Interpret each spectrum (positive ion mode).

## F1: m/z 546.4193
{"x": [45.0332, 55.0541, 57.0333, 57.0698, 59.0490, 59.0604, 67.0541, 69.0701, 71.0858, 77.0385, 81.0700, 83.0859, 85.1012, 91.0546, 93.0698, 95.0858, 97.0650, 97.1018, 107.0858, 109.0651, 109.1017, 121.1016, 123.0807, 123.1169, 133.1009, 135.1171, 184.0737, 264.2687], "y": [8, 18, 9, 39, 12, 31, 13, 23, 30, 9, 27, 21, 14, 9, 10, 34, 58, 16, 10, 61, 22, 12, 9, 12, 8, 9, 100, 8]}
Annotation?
Low-mass fragments fit 135.1171 C10H15+, 123.1169 C9H15+, 123.0807 C8H11O+, 121.1016 C9H13+, 109.1017 C8H13+, 109.0651 C7H9O+, 107.0858 C8H11+, 97.0650 C6H9O+, 95.0858 C7H11+, 93.0698 C7H9+, 91.0546 C7H7+, 85.1012 C6H13+, 83.0859 C6H11+, 81.0700 C6H9+, 77.0385 C6H5+, 71.0858 C5H11+, 69.0701 C5H9+, 67.0541 C5H7+, 59.0604 C2H7N2+, 59.0490 C3H7O+, 57.0698 C4H9+, 57.0333 C3H5O+, 55.0541 C4H7+, 45.0332 C2H5O+. Retention time: 16.3 min.

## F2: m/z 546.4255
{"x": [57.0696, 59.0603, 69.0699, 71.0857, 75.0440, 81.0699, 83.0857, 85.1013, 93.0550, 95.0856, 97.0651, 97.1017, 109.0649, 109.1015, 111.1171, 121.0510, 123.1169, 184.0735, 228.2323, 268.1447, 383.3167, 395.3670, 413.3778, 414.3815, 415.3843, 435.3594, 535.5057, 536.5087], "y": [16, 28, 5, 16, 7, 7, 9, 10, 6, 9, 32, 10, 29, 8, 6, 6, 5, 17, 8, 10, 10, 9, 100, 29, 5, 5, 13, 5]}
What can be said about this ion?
Candidate ion formulas, none certain: C32H56N3O4+, score 0.40. Low-mass fragments fit 123.1169 C9H15+, 111.1171 C8H15+, 109.1015 C8H13+, 109.0649 C7H9O+, 97.1017 C7H13+, 97.0651 C6H9O+, 95.0856 C7H11+, 93.0550 C3H9O3+, 85.1013 C6H13+, 83.0857 C6H11+, 81.0699 C6H9+, 75.0440 C3H7O2+, 71.0857 C5H11+, 59.0603 C2H7N2+, 57.0696 C4H9+. Retention time: 16.3 min.

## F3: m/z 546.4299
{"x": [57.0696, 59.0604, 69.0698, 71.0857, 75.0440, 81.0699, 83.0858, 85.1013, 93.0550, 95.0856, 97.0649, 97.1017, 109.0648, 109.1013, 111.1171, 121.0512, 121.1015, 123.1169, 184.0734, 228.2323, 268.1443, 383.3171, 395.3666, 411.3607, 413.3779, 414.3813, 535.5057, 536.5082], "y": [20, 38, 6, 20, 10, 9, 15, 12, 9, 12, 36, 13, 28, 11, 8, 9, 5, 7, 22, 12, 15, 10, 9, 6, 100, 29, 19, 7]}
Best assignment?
Low-mass fragments fit 123.1169 C9H15+, 121.1015 C9H13+, 111.1171 C8H15+, 109.1013 C8H13+, 109.0648 C7H9O+, 97.1017 C7H13+, 97.0649 C6H9O+, 95.0856 C7H11+, 93.0550 C3H9O3+, 85.1013 C6H13+, 83.0858 C6H11+, 81.0699 C6H9+, 75.0440 C3H7O2+, 71.0857 C5H11+, 69.0698 C5H9+, 59.0604 C2H7N2+, 57.0696 C4H9+. Retention time: 16.3 min.

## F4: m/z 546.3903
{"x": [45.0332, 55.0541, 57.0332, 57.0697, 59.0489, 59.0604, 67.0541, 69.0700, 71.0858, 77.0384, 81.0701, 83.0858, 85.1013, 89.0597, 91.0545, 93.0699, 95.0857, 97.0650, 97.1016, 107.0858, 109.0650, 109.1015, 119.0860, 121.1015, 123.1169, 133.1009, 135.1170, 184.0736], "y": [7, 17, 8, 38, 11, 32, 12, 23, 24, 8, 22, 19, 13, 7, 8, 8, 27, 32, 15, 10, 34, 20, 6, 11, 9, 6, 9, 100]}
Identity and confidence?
Candidate ion formulas, none certain: C31H52N3O5+, score 0.13. Low-mass fragments fit 135.1170 C10H15+, 123.1169 C9H15+, 121.1015 C9H13+, 119.0860 C9H11+, 109.1015 C8H13+, 109.0650 C7H9O+, 107.0858 C8H11+, 97.1016 C7H13+, 97.0650 C6H9O+, 95.0857 C7H11+, 93.0699 C7H9+, 91.0545 C7H7+, 89.0597 C4H9O2+, 85.1013 C6H13+, 83.0858 C6H11+, 81.0701 C6H9+, 77.0384 C6H5+, 71.0858 C5H11+, 69.0700 C5H9+, 67.0541 C5H7+, 59.0604 C2H7N2+, 59.0489 C3H7O+, 57.0697 C4H9+, 57.0332 C3H5O+, 55.0541 C4H7+, 45.0332 C2H5O+. Retention time: 16.3 min.

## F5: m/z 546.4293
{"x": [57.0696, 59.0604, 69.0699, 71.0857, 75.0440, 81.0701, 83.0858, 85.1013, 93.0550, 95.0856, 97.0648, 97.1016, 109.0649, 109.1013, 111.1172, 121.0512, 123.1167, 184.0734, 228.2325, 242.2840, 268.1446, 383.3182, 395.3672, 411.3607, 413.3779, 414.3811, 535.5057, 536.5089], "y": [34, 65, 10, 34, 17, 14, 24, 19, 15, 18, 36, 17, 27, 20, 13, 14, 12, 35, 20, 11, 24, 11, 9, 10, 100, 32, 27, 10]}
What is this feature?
Low-mass fragments fit 123.1167 C9H15+, 111.1172 C8H15+, 109.1013 C8H13+, 109.0649 C7H9O+, 97.1016 C7H13+, 97.0648 C6H9O+, 95.0856 C7H11+, 93.0550 C3H9O3+, 85.1013 C6H13+, 83.0858 C6H11+, 81.0701 C6H9+, 75.0440 C3H7O2+, 71.0857 C5H11+, 69.0699 C5H9+, 59.0604 C2H7N2+, 57.0696 C4H9+. Retention time: 16.3 min.

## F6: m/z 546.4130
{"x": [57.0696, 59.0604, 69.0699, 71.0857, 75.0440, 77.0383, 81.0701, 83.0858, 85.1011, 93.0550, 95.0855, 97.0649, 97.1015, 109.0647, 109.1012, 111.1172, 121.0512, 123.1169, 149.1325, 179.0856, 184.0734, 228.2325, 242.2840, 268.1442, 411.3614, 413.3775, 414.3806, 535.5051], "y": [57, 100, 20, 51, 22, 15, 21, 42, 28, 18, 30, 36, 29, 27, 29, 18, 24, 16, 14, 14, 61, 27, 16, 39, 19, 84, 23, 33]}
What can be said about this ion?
Low-mass fragments fit 149.1325 C11H17+, 123.1169 C9H15+, 111.1172 C8H15+, 109.1012 C8H13+, 109.0647 C7H9O+, 97.1015 C7H13+, 97.0649 C6H9O+, 95.0855 C7H11+, 93.0550 C3H9O3+, 85.1011 C6H13+, 83.0858 C6H11+, 81.0701 C6H9+, 77.0383 C6H5+, 75.0440 C3H7O2+, 71.0857 C5H11+, 69.0699 C5H9+, 59.0604 C2H7N2+, 57.0696 C4H9+. Retention time: 16.3 min.

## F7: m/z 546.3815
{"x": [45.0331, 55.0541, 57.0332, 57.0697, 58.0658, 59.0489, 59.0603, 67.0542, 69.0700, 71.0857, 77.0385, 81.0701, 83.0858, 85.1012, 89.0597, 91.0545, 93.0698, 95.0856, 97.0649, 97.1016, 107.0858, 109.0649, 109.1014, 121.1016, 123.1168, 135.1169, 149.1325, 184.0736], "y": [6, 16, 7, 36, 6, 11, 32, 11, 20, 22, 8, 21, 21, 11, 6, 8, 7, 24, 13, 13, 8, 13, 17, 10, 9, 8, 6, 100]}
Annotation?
Low-mass fragments fit 149.1325 C11H17+, 135.1169 C10H15+, 123.1168 C9H15+, 121.1016 C9H13+, 109.1014 C8H13+, 109.0649 C7H9O+, 107.0858 C8H11+, 97.1016 C7H13+, 97.0649 C6H9O+, 95.0856 C7H11+, 93.0698 C7H9+, 91.0545 C7H7+, 89.0597 C4H9O2+, 85.1012 C6H13+, 83.0858 C6H11+, 81.0701 C6H9+, 77.0385 C6H5+, 71.0857 C5H11+, 69.0700 C5H9+, 67.0542 C5H7+, 59.0603 C2H7N2+, 59.0489 C3H7O+, 57.0697 C4H9+, 57.0332 C3H5O+, 55.0541 C4H7+, 45.0331 C2H5O+. Retention time: 16.3 min.

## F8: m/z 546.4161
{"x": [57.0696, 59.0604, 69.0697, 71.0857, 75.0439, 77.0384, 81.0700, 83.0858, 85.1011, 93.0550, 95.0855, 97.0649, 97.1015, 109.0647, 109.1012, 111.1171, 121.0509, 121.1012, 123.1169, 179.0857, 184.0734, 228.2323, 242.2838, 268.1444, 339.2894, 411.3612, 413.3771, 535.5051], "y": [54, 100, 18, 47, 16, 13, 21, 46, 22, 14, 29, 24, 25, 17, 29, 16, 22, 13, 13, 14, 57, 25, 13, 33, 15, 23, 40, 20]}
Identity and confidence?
Low-mass fragments fit 123.1169 C9H15+, 121.1012 C9H13+, 111.1171 C8H15+, 109.1012 C8H13+, 109.0647 C7H9O+, 97.1015 C7H13+, 97.0649 C6H9O+, 95.0855 C7H11+, 93.0550 C3H9O3+, 85.1011 C6H13+, 83.0858 C6H11+, 81.0700 C6H9+, 77.0384 C6H5+, 75.0439 C3H7O2+, 71.0857 C5H11+, 69.0697 C5H9+, 59.0604 C2H7N2+, 57.0696 C4H9+. Retention time: 16.3 min.

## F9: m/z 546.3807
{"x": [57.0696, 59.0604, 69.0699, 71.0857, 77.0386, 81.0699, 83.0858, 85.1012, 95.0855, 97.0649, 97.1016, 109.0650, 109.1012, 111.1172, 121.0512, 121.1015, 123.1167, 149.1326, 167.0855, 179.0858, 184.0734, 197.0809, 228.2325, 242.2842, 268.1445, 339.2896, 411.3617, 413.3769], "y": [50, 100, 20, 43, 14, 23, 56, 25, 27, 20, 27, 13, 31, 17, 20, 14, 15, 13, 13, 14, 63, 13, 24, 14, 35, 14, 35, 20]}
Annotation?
Low-mass fragments fit 149.1326 C11H17+, 123.1167 C9H15+, 121.1015 C9H13+, 111.1172 C8H15+, 109.1012 C8H13+, 109.0650 C7H9O+, 97.1016 C7H13+, 97.0649 C6H9O+, 95.0855 C7H11+, 85.1012 C6H13+, 83.0858 C6H11+, 81.0699 C6H9+, 77.0386 C6H5+, 71.0857 C5H11+, 69.0699 C5H9+, 59.0604 C2H7N2+, 57.0696 C4H9+. Retention time: 16.3 min.

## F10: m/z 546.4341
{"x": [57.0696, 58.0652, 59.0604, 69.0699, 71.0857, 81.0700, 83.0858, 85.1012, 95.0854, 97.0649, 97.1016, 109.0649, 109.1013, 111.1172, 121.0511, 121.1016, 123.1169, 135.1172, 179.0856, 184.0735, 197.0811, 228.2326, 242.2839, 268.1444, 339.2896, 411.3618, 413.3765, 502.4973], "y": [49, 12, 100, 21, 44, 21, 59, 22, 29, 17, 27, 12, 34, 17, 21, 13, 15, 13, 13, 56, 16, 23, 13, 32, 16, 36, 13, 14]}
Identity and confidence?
Low-mass fragments fit 135.1172 C10H15+, 123.1169 C9H15+, 121.1016 C9H13+, 111.1172 C8H15+, 109.1013 C8H13+, 109.0649 C7H9O+, 97.1016 C7H13+, 97.0649 C6H9O+, 95.0854 C7H11+, 85.1012 C6H13+, 83.0858 C6H11+, 81.0700 C6H9+, 71.0857 C5H11+, 69.0699 C5H9+, 59.0604 C2H7N2+, 58.0652 C3H8N+, 57.0696 C4H9+. Retention time: 16.3 min.

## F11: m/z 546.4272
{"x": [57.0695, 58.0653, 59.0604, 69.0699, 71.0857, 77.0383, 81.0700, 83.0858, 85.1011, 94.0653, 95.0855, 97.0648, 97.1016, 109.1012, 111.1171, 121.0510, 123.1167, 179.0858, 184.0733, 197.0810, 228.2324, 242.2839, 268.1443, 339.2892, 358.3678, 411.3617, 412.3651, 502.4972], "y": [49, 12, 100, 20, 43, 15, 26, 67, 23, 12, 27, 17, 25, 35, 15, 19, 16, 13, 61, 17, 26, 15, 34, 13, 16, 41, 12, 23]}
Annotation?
Low-mass fragments fit 123.1167 C9H15+, 111.1171 C8H15+, 109.1012 C8H13+, 97.1016 C7H13+, 97.0648 C6H9O+, 95.0855 C7H11+, 94.0653 C6H8N+, 85.1011 C6H13+, 83.0858 C6H11+, 81.0700 C6H9+, 77.0383 C6H5+, 71.0857 C5H11+, 69.0699 C5H9+, 59.0604 C2H7N2+, 58.0653 C3H8N+, 57.0695 C4H9+. Retention time: 16.4 min.

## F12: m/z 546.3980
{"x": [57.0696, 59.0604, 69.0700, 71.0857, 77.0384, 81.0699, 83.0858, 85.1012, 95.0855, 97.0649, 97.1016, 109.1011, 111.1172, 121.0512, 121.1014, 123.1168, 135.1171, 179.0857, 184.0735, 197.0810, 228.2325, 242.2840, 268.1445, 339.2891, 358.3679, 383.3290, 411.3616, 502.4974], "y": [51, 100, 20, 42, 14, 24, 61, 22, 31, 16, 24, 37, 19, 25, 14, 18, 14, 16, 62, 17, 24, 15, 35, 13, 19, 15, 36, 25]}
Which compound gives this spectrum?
Low-mass fragments fit 135.1171 C10H15+, 123.1168 C9H15+, 121.1014 C9H13+, 111.1172 C8H15+, 109.1011 C8H13+, 97.1016 C7H13+, 97.0649 C6H9O+, 95.0855 C7H11+, 85.1012 C6H13+, 83.0858 C6H11+, 81.0699 C6H9+, 77.0384 C6H5+, 71.0857 C5H11+, 69.0700 C5H9+, 59.0604 C2H7N2+, 57.0696 C4H9+. Retention time: 16.4 min.

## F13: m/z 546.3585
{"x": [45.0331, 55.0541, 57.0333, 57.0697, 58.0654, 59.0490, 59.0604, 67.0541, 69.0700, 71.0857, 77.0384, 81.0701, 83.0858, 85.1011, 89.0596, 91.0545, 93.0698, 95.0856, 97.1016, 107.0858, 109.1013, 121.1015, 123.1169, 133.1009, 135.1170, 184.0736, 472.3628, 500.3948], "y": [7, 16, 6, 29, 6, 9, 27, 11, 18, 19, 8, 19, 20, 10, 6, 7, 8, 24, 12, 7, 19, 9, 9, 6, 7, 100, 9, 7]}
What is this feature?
Candidate ion formulas, none certain: C35H48NO4+, score 0.11. Low-mass fragments fit 135.1170 C10H15+, 123.1169 C9H15+, 121.1015 C9H13+, 109.1013 C8H13+, 107.0858 C8H11+, 97.1016 C7H13+, 95.0856 C7H11+, 93.0698 C7H9+, 91.0545 C7H7+, 89.0596 C4H9O2+, 85.1011 C6H13+, 83.0858 C6H11+, 81.0701 C6H9+, 77.0384 C6H5+, 71.0857 C5H11+, 69.0700 C5H9+, 67.0541 C5H7+, 59.0604 C2H7N2+, 59.0490 C3H7O+, 58.0654 C3H8N+, 57.0697 C4H9+, 57.0333 C3H5O+, 55.0541 C4H7+, 45.0331 C2H5O+. Retention time: 16.4 min.

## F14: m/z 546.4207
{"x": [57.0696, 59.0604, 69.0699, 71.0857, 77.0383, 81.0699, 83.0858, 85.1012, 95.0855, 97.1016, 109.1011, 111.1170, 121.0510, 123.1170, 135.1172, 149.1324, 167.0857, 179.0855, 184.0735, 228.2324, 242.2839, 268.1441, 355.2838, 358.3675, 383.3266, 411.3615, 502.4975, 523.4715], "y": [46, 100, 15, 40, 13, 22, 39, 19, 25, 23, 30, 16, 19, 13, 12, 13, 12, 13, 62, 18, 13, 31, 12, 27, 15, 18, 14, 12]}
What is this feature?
Low-mass fragments fit 149.1324 C11H17+, 135.1172 C10H15+, 123.1170 C9H15+, 111.1170 C8H15+, 109.1011 C8H13+, 97.1016 C7H13+, 95.0855 C7H11+, 85.1012 C6H13+, 83.0858 C6H11+, 81.0699 C6H9+, 77.0383 C6H5+, 71.0857 C5H11+, 69.0699 C5H9+, 59.0604 C2H7N2+, 57.0696 C4H9+. Retention time: 16.4 min.

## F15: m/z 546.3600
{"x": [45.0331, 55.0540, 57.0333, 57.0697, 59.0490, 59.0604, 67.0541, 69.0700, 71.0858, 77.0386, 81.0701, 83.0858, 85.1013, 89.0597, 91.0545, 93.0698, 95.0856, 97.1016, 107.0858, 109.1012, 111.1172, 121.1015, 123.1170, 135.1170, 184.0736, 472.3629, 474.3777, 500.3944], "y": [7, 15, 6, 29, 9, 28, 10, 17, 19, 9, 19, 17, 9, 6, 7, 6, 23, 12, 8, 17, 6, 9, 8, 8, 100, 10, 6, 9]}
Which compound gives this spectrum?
Low-mass fragments fit 135.1170 C10H15+, 123.1170 C9H15+, 121.1015 C9H13+, 111.1172 C8H15+, 109.1012 C8H13+, 107.0858 C8H11+, 97.1016 C7H13+, 95.0856 C7H11+, 93.0698 C7H9+, 91.0545 C7H7+, 89.0597 C4H9O2+, 85.1013 C6H13+, 83.0858 C6H11+, 81.0701 C6H9+, 77.0386 C6H5+, 71.0858 C5H11+, 69.0700 C5H9+, 67.0541 C5H7+, 59.0604 C2H7N2+, 59.0490 C3H7O+, 57.0697 C4H9+, 57.0333 C3H5O+, 55.0540 C4H7+, 45.0331 C2H5O+. Retention time: 16.4 min.

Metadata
Source given for the study: Water
Sample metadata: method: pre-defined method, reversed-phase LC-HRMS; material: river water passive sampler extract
Tags: Network
MassIVE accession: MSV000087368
